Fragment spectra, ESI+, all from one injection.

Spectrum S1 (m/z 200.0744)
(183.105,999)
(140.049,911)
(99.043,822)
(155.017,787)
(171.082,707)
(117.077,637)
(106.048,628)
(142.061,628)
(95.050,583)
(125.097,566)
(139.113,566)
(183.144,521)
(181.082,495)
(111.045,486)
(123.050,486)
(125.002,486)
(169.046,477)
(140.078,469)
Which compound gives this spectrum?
Precursor loses C2H7N to 155.017. No confident formula. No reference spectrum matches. Retention 1.2 min.

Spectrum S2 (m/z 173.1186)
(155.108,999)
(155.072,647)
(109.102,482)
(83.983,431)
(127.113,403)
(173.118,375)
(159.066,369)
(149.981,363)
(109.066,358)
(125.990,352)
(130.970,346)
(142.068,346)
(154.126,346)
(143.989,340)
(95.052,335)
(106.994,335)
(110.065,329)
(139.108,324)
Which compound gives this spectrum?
The ion is C9H17O3+. Much of the strong signal is not assigned to this ion. Retention 1.2 min.

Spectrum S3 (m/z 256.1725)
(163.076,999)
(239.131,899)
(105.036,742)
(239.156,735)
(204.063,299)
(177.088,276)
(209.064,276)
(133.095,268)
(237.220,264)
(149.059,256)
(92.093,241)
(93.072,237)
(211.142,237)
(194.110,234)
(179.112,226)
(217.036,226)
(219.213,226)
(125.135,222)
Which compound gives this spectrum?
Fragments with one fitting formula: 125.135 C9H17+, 93.072 C7H9+. No confident formula. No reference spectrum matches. Retention 1.6 min.

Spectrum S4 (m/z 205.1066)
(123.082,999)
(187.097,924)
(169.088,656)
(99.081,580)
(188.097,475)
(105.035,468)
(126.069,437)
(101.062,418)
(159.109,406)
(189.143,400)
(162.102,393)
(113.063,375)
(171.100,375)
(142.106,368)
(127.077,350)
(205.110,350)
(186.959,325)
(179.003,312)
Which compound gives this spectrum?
Best ion formula, uncertain: C9H17O5+. A better scan would help confirm this. Retention 1.8 min.

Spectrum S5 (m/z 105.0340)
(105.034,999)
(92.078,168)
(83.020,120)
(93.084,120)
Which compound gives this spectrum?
Best ion formula, uncertain: C7H5O+. Possibly formed in the source. Retention 2.4 min.

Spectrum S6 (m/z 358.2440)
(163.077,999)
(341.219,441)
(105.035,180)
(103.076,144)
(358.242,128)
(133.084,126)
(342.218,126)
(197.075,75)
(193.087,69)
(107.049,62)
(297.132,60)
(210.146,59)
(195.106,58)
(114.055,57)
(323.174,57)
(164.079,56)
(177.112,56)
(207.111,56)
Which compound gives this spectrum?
Precursor loses NH3 to 341.219. No confident formula. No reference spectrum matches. Retention 2.5 min.

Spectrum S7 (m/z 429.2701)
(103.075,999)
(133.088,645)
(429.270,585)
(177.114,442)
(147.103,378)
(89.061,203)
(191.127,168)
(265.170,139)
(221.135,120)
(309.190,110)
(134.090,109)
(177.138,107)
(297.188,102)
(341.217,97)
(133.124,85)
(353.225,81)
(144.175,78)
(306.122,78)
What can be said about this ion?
Best ion formula, uncertain: C19H41O10+. Retention 2.8 min.
Annotated peaks: m/z 429.270 C19H41O10+ precursor; m/z 341.217 C15H33O8+ (loss of C4H8O2); m/z 309.190 C14H29O7+; m/z 221.135 C17H17+; m/z 177.114 C8H17O4+; m/z 147.103 C7H15O3+; m/z 133.124 C7H17O2+; m/z 133.088 C6H13O3+; m/z 103.075 C5H11O2+; m/z 89.061 C4H9O2+

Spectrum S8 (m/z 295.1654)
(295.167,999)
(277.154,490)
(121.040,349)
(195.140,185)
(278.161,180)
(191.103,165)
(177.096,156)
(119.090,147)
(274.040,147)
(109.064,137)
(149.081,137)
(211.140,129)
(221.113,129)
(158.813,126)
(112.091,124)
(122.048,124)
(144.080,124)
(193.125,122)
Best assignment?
Precursor loses H2O to 277.154. No confident formula. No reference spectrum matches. Retention 3.1 min.

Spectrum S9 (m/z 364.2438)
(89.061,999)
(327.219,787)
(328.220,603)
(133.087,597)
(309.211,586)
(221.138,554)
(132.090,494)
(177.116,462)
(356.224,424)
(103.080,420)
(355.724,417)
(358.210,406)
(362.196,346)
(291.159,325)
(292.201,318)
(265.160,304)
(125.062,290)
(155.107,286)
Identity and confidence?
Fragments with one fitting formula: 89.061 C4H9O2+. No confident formula. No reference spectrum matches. Retention 3.3 min.

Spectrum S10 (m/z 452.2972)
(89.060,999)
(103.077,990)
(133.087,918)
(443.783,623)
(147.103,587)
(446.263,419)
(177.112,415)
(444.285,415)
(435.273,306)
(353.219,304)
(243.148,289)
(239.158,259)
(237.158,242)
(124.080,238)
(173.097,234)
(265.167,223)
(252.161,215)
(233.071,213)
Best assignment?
Precursor loses NH3 to 435.273. Fragments with one fitting formula: 89.060 C4H9O2+. No confident formula. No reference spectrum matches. Retention 3.6 min.

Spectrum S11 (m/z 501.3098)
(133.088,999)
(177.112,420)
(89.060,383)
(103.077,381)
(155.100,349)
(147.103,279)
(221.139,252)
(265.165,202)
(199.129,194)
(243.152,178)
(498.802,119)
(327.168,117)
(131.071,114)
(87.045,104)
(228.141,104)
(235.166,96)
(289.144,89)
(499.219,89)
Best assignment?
Best ion formula, uncertain: C26H45O9+. Retention 3.7 min.
Annotated peaks: m/z 327.168 C13H27O9+; m/z 265.165 C12H25O6+; m/z 221.139 C10H21O5+; m/z 177.112 C8H17O4+; m/z 147.103 C7H15O3+; m/z 133.088 C6H13O3+; m/z 131.071 C6H11O3+; m/z 103.077 C5H11O2+; m/z 89.060 C4H9O2+; m/z 87.045 C4H7O2+

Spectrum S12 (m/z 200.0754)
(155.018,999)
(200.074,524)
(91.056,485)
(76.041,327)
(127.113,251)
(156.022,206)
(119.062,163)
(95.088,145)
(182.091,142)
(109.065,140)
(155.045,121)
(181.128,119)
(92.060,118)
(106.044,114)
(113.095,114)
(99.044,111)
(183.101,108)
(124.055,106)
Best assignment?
C9H14NO2S+; most likely C9H13NO2S as [M+H]+. No structure assigned. Retention 3.7 min.
Annotated peaks: m/z 200.074 C9H14NO2S+ precursor; m/z 155.018 C7H7O2S+ (loss of C2H7N); m/z 109.065 C7H9O+ (loss of C2H5NOS); m/z 99.044 C5H7O2+; m/z 95.088 C7H11+; m/z 91.056 C7H7+; m/z 76.041 C2H6NO2+

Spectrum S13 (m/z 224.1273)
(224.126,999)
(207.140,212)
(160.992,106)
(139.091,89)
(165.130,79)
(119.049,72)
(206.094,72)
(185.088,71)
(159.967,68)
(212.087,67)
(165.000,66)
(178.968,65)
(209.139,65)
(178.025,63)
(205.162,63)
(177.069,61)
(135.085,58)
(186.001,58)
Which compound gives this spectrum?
The ion is C10H19NNaO3+. This ion alone may not settle the call. Retention 3.8 min.

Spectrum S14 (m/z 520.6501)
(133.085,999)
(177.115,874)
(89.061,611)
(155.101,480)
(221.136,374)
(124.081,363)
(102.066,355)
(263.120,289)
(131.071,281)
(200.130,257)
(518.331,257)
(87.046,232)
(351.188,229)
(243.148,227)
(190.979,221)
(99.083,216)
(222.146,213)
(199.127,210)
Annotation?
Fragments with one fitting formula: 99.083 C6H11O+, 89.061 C4H9O2+, 87.046 C4H7O2+. No confident formula. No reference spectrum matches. Retention 3.9 min.

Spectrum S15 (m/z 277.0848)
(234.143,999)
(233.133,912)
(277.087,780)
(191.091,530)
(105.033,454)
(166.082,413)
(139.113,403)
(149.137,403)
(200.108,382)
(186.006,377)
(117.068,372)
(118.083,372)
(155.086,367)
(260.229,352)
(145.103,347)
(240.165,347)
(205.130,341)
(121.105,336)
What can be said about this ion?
Best ion formula, uncertain: C13H18KO4+. This ion alone may not settle the call. Much of the strong signal is not assigned to this ion. Retention 4.0 min.

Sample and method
Species: Homo sapiens
Mass spectrometer: maXis
Preparation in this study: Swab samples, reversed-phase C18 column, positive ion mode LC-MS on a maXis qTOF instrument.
Sample metadata: material: skin swab, hand; method: C18 column, positive mode, maXis
Project: Surferbiome Morocco
Keywords: surferbiome, americangut
Repository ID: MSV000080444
